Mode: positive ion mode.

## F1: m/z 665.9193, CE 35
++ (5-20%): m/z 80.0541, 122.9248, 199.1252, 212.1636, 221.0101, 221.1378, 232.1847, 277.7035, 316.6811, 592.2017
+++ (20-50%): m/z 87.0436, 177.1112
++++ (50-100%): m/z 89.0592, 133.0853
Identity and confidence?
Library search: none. No confident formula. The spectrum may be mixed. Retention time: 36 s.

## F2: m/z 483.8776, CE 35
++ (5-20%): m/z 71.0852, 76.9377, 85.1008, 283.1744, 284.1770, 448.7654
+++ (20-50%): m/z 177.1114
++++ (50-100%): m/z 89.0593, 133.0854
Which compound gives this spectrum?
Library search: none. No confident formula. The spectrum may be mixed. Retention time: 27 s.

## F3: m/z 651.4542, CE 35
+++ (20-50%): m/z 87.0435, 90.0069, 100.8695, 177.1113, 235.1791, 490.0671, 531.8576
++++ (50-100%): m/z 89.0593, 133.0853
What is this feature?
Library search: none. No confident formula. The spectrum may be mixed. Retention time: 18 s.

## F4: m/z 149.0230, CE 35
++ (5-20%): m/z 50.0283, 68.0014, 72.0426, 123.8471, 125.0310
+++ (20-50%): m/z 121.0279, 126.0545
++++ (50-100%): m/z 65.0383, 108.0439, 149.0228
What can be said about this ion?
Composition C8H5O3+; not identified further. Retention time: 25 s.

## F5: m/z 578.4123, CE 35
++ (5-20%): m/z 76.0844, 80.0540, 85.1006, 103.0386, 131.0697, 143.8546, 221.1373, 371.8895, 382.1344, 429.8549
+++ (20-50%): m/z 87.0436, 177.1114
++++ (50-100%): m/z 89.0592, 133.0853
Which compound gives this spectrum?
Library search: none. No confident formula. The spectrum may be mixed. Retention time: 33 s.

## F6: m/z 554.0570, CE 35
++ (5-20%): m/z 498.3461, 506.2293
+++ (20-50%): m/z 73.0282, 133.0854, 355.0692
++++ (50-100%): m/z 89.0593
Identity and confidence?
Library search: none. No confident formula. The spectrum may be mixed. Retention time: 23 s.

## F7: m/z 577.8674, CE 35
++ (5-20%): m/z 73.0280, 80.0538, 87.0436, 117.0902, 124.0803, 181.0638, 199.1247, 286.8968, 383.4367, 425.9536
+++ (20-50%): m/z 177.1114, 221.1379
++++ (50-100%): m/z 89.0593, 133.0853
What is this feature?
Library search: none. No confident formula. The spectrum may be mixed. Retention time: 32 s.

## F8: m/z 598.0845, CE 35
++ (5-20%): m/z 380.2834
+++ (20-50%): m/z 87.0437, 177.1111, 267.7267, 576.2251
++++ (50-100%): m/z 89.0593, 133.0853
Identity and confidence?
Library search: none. Formula candidates: C18H25NNaO20+ (68% of fragment height). The spectrum may be mixed. Retention time: 14 s.

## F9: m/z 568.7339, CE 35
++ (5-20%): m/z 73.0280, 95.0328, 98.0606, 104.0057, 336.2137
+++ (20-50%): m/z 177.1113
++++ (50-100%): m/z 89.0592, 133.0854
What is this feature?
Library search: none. No confident formula. The spectrum may be mixed. Retention time: 21 s.

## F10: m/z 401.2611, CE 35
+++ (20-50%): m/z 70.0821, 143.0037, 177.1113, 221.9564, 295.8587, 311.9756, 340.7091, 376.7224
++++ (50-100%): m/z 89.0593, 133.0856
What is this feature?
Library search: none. No confident formula. Retention time: 20 s.

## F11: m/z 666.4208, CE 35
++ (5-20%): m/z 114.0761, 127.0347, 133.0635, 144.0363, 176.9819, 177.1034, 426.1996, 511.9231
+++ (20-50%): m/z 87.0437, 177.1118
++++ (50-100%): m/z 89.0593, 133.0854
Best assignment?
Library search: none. No confident formula. The spectrum may be mixed. Retention time: 36 s.

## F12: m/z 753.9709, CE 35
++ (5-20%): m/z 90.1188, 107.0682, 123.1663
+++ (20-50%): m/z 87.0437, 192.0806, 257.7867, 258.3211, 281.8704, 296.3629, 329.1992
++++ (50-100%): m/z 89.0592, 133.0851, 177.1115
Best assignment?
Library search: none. No confident formula. The spectrum may be mixed. Retention time: 25 s.

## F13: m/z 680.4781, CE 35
++ (5-20%): m/z 116.9128, 133.0851, 177.1112, 178.9173, 221.1378, 260.1043 [C11H19NO4P+]
+++ (20-50%): m/z 87.0436, 89.0592, 383.1402, 439.2029, 551.3275 [C34H48O4P+]
++++ (50-100%): m/z 495.2649 [C30H40O4P+], 607.3890 [C38H56O4P+ (C4H11N lost)], 663.4512 [C42H64O4P+ (NH3 lost)]
Identity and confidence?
[M+NH4]+ of C42H63O4P; best candidate, uncertain: Tris(2,4-di-tert-butylphenyl)phosphate, CC(C)(C)c1ccc(OP(=O)(Oc2ccc(C(C)(C)C)cc2C(C)(C)C)Oc2ccc(C(C)(C)C)cc2C(C)(C)C)c(C(C)(C)C)c1. Class: Organic phosphoric acids and derivatives. Retention time: 14 s.
Structure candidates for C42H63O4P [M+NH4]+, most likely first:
  Tris(2,4-di-tert-butylphenyl)phosphate, CC(C)(C)c1ccc(OP(=O)(Oc2ccc(C(C)(C)C)cc2C(C)(C)C)Oc2ccc(C(C)(C)C)cc2C(C)(C)C)c(C(C)(C)C)c1 0.51
  not listed 0.49

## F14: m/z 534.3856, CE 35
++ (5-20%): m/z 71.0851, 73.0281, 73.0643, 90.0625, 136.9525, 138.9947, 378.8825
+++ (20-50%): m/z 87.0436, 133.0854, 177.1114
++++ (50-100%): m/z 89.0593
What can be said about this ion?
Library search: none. No confident formula. The spectrum may be mixed. Retention time: 17 s.

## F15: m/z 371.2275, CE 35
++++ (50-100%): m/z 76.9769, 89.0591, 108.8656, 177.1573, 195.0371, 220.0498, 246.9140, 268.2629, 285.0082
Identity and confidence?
Tentative composition C16H35O9+. May be an in-source fragment. Some main peaks are unassigned, so the spectrum may be mixed. The spectrum may be mixed. Retention time: 27 s.

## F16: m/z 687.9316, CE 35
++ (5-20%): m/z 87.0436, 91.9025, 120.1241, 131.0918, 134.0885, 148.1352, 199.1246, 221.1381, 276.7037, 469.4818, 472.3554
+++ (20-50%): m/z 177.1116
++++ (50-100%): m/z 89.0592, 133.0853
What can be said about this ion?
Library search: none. No confident formula. The spectrum may be mixed. Retention time: 15 s.

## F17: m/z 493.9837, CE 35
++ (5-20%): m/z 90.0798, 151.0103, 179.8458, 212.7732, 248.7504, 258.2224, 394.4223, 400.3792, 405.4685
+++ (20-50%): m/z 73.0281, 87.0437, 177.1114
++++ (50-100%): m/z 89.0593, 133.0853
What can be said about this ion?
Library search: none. No confident formula. The spectrum may be mixed. Retention time: 18 s.

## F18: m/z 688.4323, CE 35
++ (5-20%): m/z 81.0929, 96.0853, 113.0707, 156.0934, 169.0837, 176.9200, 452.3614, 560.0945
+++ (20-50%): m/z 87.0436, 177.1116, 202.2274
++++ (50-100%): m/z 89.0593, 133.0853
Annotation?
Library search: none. No confident formula. The spectrum may be mixed. Retention time: 16 s.

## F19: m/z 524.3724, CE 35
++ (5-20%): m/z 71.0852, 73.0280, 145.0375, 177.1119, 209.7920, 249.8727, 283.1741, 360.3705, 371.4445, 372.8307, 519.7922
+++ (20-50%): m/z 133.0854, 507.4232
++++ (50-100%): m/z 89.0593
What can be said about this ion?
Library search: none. No confident formula. The spectrum may be mixed. Retention time: 21 s.

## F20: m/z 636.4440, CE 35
++ (5-20%): m/z 92.9752, 110.0472, 117.0908 [C6H13O2+], 154.1775, 155.0981, 164.0664, 177.1119, 205.9318, 227.8343, 326.2084, 467.4261
+++ (20-50%): m/z 87.0438 [C4H7O2+]
++++ (50-100%): m/z 89.0593, 133.0854
What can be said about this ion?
Tentative composition C36H62NO8+. A better scan would help confirm this. Retention time: 26 s.

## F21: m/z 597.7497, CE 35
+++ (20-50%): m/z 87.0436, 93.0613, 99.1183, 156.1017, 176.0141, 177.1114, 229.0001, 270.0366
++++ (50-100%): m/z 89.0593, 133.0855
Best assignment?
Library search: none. No confident formula. The spectrum may be mixed. Retention time: 26 s.

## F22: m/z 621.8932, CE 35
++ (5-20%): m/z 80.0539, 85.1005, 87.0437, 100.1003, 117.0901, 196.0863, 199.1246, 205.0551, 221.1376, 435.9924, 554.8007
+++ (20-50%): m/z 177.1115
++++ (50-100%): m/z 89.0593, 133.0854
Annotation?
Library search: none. No confident formula. The spectrum may be mixed. Retention time: 28 s.

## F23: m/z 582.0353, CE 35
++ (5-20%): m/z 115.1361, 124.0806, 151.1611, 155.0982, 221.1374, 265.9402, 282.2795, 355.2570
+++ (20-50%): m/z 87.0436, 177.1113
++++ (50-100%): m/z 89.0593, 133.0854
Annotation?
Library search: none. No confident formula. The spectrum may be mixed. Retention time: 25 s.

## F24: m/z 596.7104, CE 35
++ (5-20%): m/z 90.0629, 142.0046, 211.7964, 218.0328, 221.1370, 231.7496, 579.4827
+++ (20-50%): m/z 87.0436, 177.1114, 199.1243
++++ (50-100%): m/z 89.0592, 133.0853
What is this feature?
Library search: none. No confident formula. The spectrum may be mixed. Retention time: 14 s.

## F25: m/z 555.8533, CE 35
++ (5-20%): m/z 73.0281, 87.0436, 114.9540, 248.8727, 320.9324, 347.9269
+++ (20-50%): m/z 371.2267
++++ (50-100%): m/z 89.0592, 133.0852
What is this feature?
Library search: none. No confident formula. The spectrum may be mixed. Retention time: 35 s.

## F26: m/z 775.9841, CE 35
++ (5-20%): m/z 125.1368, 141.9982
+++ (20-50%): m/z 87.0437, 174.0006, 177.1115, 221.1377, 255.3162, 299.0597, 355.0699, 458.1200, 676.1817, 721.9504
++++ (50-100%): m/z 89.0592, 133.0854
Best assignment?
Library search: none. No confident formula. The spectrum may be mixed. Retention time: 31 s.

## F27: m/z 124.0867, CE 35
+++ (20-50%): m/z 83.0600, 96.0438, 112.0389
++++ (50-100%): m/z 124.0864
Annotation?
Tentative composition C6H10N3+. The call may need more than this one scan. The spectrum may be mixed. Retention time: 15 s.

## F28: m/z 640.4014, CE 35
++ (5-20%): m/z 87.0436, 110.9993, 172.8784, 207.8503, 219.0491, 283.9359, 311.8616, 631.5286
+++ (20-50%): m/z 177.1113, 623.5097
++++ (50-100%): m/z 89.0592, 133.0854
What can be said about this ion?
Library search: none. No confident formula. The spectrum may be mixed. Retention time: 32 s.

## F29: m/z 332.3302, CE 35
++ (5-20%): m/z 80.9518, 111.0815, 124.9631, 175.8699
+++ (20-50%): m/z 98.9836, 240.2679 [C16H34N+ (C7H8 lost)]
++++ (50-100%): m/z 91.0538 [C7H7+], 332.3300 [C23H42N+ precursor]
Which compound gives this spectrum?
Likely Benzyl-dimethyl-tetradecylammonium, CCCCCCCCCCCCCC[N+](C)(C)Cc1ccccc1 or a close isomer (C23H42N, [M]+). Class: Benzene and substituted derivatives. A better scan would help confirm this. Retention time: 22 s.
Structure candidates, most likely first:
  Benzyl-dimethyl-tetradecylammonium, CCCCCCCCCCCCCC[N+](C)(C)Cc1ccccc1 as [M]+ 0.35
  N-benzylhexadecan-1-amine, CCCCCCCCCCCCCCCCNCc1ccccc1 as [M+H]+ 0.04
  Piptamine(antibiotic), CCCCCCCCCCCCCCCN(C)Cc1ccccc1 as [M+H]+ 0.03
  not listed 0.58

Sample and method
Organism: Homo sapiens
Mass spectrometer: Obitrap ID-X Tribrid
Study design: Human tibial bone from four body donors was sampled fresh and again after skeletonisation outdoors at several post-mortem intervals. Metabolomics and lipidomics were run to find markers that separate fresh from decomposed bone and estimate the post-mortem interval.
Decomposition stage: Skeletonised
Time: 219 days post-mortem
Material: tibial bone
Method: HILIC, positive ESI, metabolomics
Clinical group: deceased body donor
Dataset: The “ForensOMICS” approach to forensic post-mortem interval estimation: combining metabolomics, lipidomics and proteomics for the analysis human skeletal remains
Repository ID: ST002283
